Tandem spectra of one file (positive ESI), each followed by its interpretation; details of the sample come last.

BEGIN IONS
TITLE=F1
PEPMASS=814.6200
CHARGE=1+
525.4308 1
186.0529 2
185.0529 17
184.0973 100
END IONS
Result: Ion formula probably C44H88NNaO8P+. What was isolated is the M+2 isotope of that ion. Confidence 0.62. Observed at 21.9 min.

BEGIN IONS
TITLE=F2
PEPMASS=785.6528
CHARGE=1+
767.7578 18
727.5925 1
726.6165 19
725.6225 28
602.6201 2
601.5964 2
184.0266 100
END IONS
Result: The ion is C45H90N2O6P+. A better scan would help confirm this. Observed at 22.0 min.

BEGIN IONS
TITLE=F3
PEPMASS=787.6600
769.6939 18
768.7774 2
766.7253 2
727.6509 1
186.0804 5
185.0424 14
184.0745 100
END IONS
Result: Ion formula probably C45H90N2O6P+. What was isolated is the M+2 isotope of that ion. Observed at 22.0 min.

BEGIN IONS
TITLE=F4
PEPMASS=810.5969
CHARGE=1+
810.6004 11 C44H86NNaO8P+ (precursor)
752.5338 3
751.5253 27 C41H77NaO8P+ (C3H9N lost)
628.5382 7
627.5328 83
626.5734 2
606.5555 5
605.5516 53 C39H73O4+
526.3271 1
506.3632 1
504.3478 1
469.2694 2
467.2542 6 C23H41NaO6P+
267.2683 1
265.2530 2
184.0738 27
146.9821 100 C2H5NaO4P+
109.1012 1
97.1010 1
95.0855 1
END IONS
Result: The ion is C44H86NNaO8P+. A better scan would help confirm this. Confidence 0.92. Observed at 22.1 min.

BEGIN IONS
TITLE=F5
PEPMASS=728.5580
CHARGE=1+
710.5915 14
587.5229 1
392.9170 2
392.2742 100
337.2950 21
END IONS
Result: The ion is C41H79NO7P+. A better scan would help confirm this. Observed at 22.2 min.

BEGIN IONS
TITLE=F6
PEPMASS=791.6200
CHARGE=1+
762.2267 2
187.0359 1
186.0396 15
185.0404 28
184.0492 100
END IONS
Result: Ion formula probably C47H84NO8+. What was isolated is the M+1 isotope of that ion. Observed at 22.2 min.

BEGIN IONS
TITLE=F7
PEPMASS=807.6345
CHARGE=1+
807.6363 4 C45H89N2NaO6P+ (precursor)
748.5625 38 C42H80NNaO6P+ (C3H9N lost)
624.5693 100
602.5884 2
584.5776 2
262.2529 1
146.9820 10 C2H5NaO4P+
END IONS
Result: A weak lead: SM 40:2;O2, C45H89N2O6P, [M+Na]+. Confidence 0.51. Observed at 22.3 min.

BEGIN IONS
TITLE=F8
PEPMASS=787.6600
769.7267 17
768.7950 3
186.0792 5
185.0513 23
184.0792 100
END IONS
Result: Ion formula probably C45H90N2O6P+. What was isolated is the M+2 isotope of that ion. Observed at 22.4 min.

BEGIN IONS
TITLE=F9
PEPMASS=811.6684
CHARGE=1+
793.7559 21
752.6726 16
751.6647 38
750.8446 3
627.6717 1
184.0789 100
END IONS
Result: Ion formula probably C47H92N2O6P+. A better scan would help confirm this. Much of the strong signal is not assigned to this ion. Observed at 22.5 min.

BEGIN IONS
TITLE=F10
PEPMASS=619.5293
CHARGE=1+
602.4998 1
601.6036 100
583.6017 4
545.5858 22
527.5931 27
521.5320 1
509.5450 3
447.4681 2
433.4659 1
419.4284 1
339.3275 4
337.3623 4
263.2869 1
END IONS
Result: Likely inorganic or metal-containing ion. Confidence 0.80. Observed at 22.6 min.

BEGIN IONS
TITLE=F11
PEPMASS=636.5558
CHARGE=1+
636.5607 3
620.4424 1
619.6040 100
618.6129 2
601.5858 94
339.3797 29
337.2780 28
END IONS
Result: The ion is C39H74NO5+. A better scan would help confirm this. Much of the strong signal is not assigned to this ion. Observed at 22.6 min.

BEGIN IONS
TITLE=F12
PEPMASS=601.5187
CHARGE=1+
601.5194 100 C39H69O4+ (precursor)
583.5120 1
545.4934 14 C36H65O3+ (C3H4O lost)
527.4832 10 C36H63O2+ (C3H6O2 lost)
509.4730 2 C36H61O+ (C3H8O3 lost)
339.2900 2 C21H39O3+
265.2527 6 C18H33O+
263.2374 14 C18H31O+
247.2424 4 C18H31+
245.2265 3 C18H29+
236.2379 1
189.1638 2 C14H21+
177.1639 2 C13H21+
175.1483 3 C13H19+
165.1642 2 C12H21+
163.1483 5 C12H19+
161.1329 4 C12H17+
153.1278 2 C10H17O+
151.1484 3 C11H19+
149.1326 7 C11H17+
147.1170 4 C11H15+
139.1116 1 C9H15O+
137.1326 5 C10H17+
135.1170 11 C10H15+
133.1014 4 C10H13+
123.1169 10 C9H15+
121.1013 11 C9H13+
119.0856 1 C9H11+
111.1168 4 C8H15+
111.0805 1 C7H11O+
109.1012 16 C8H13+
107.0855 5 C8H11+
105.0697 1 C8H9+
97.1010 6 C7H13+
95.0854 19 C7H11+
93.0697 5 C7H9+
END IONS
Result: Ion formula probably C39H69O4+. Confidence 0.85. Observed at 22.6 min.

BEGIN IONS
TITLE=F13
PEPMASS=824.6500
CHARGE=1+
815.5606 1
795.7884 2
795.0665 3
765.6372 52 C46H88NO5P+•
764.7108 33
763.6788 4
641.7185 6
640.7136 1
510.4343 2
184.0615 100 C8H10NO4+
END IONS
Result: Likely formula C48H90NO7P ([M+H]+, ion C48H91NO7P+). A better scan would help confirm this. Confidence 0.74. Observed at 22.7 min.

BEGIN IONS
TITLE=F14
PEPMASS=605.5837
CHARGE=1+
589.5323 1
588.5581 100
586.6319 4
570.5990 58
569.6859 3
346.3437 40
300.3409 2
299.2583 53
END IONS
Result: Likely inorganic or metal-containing ion. Confidence 0.80. Observed at 22.7 min.

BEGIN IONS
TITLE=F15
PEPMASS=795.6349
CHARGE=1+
795.6367 2 C44H89N2NaO6P+ (precursor)
737.5668 10
736.5632 36 C41H80NNaO6P+ (C3H9N lost)
613.5741 25
612.5699 100
590.5892 2
572.5775 3
184.0738 1
146.9822 16 C2H5NaO4P+
END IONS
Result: Likely formula C44H89N2O6P ([M+Na]+, ion C44H89N2NaO6P+). Confidence 0.78. Observed at 22.7 min.

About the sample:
Organism or sample type: Homo sapiens
MS platform: LTQ Velos ETD
Sample: method: LC-MS/MS lipidomics, positive mode; material: blood plasma; clinical group: undiagnosed disease network participant (proband or relative)
Dataset: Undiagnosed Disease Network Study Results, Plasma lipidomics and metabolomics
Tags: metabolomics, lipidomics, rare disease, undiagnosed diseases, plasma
